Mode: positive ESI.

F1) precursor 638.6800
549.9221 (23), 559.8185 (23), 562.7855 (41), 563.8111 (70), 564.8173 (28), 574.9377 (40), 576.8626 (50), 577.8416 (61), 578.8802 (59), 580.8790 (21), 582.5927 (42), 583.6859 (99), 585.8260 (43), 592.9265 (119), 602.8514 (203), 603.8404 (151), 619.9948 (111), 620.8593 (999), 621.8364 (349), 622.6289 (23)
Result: Best ion formula, uncertain: C42H88NO2+. It comes off at 67.1 min.

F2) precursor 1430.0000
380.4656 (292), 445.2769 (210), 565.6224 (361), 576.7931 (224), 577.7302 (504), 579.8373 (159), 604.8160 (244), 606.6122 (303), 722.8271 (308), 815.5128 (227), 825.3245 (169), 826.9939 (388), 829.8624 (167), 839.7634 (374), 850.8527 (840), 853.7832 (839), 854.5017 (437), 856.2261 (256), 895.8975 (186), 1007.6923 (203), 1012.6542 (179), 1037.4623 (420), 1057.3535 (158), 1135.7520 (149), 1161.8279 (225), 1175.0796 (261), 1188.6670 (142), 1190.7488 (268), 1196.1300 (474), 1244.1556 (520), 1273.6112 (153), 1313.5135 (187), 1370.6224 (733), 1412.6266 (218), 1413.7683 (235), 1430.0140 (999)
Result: Best ion formula, uncertain: C79H147O17P2+. Another ion of the same compound would help confirm this. Much of the strong signal is not assigned to this ion. It comes off at 67.2 min.

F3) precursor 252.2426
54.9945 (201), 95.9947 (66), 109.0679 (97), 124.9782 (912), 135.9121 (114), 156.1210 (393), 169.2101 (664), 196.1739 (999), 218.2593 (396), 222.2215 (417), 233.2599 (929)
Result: Composition C15H30N3+; not identified further. This scan alone may not settle the call. Much of the strong signal is not assigned to this ion. It comes off at 67.2 min.

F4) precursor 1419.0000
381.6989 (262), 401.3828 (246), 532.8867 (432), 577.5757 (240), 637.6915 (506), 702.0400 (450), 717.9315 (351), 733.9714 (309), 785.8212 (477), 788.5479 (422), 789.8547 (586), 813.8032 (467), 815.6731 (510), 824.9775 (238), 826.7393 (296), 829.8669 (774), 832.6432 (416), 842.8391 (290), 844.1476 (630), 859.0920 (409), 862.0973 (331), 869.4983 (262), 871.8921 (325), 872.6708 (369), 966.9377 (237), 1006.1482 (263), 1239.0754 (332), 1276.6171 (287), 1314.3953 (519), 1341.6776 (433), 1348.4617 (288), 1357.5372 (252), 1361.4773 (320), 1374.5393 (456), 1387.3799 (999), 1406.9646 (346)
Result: Best ion formula, uncertain: C77H146NO17P2+. This scan alone may not settle the call. Much of the strong signal is not assigned to this ion. It comes off at 67.2 min.

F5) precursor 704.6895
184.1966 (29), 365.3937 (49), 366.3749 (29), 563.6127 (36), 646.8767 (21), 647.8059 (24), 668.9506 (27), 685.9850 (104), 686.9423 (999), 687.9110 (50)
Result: Best ion formula, uncertain: C46H90NO3+. Another ion of the same compound would help confirm this. Much of the strong signal is not assigned to this ion. It comes off at 67.3 min.

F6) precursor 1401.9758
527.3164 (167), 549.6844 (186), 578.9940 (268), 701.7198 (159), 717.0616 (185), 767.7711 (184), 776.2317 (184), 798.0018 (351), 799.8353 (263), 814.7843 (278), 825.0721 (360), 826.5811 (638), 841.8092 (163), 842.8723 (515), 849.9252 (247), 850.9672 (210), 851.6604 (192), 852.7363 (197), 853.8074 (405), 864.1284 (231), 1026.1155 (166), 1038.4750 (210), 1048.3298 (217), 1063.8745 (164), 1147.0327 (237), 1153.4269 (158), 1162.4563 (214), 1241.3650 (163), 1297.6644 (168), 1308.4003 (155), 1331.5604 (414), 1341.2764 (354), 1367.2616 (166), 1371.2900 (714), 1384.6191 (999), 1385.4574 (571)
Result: Best ion formula, uncertain: C77H143O17P2+. Another ion of the same compound would help confirm this. Much of the strong signal is not assigned to this ion. It comes off at 67.3 min.

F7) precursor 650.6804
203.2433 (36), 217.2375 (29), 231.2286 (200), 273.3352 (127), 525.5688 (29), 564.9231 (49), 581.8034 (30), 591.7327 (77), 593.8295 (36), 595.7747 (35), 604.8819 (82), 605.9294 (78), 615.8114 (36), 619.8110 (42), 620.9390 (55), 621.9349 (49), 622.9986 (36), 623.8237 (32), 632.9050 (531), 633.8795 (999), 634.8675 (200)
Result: Best ion formula, uncertain: C43H88NO2+. This scan alone may not settle the call. It comes off at 67.4 min.

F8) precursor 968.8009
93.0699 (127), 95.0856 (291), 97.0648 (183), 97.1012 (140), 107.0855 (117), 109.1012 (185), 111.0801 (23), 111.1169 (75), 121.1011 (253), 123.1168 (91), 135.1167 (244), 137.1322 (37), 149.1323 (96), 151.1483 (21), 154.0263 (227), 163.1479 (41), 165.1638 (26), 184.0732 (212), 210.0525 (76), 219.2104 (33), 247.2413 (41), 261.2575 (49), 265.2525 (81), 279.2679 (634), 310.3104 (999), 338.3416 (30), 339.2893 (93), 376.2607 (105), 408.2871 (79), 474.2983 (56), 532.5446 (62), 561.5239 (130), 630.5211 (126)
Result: C57H111NO8P+; most likely C57H110NO8P as [M+H]+. No structure assigned. Confidence 0.76. It comes off at 67.5 min.
Ranked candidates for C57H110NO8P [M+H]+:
- CCCCCCCCC=CCCCCCCCC(=O)OC(COC=CCCCCCCCCCCCCCC)COP(=O)(O)OCCNC(=O)CCCCCCCCCCCCCCCCC 0.10
- not listed 0.90
Peak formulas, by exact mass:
- 630.5211 C36H73NO5P+
- 561.5239 C37H69O3+
- 376.2607 C19H39NO4P+
- 339.2893 C21H39O3+
- 310.3104 C20H40NO+
- 279.2679 C19H35O+
- 265.2525 C18H33O+
- 261.2575 C19H33+
- 247.2413 C18H31+
- 210.0525 C6H13NO5P+
- 184.0732 C5H15NO4P+
- 163.1479 C12H19+
- 154.0263 C3H9NO4P+
- 149.1323 C11H17+
- 135.1167 C10H15+
- 123.1168 C9H15+
- 121.1011 C9H13+
- 111.1169 C8H15+
- 109.1012 C8H13+
- 107.0855 C8H11+
- 97.1012 C7H13+
- 97.0648 C6H9O+
- 95.0856 C7H11+
- 93.0699 C7H9+

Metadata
Organism: Homo sapiens
Acquired on: LTQ Orbitrap Velos
Treatment: mock infection
Material: primary human airway epithelial cells
Time: 48 h
Method: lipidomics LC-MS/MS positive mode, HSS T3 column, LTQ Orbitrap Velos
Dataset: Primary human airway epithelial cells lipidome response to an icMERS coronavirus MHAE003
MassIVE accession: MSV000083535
